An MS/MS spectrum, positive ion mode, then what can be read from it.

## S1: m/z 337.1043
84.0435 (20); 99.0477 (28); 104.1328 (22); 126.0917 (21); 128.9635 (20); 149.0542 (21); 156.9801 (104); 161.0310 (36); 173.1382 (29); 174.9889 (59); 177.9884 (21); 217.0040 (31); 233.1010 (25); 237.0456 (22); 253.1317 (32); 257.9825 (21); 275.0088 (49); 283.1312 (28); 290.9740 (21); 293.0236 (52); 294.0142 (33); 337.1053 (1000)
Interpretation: Ion formula probably C18H18NaO5+. A better scan would help confirm this. Retention 0.5 min.

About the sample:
Sample origin: Homo sapiens
Mass spectrometer: maXis
Clinical group: born by C-section
Treatment: antibiotic use within <6 months
Extract: 90% EtOH
Material: stool
Title: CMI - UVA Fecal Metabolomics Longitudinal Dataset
Tags: CMI, GNPS, Fecal, Metabolomics
Accession: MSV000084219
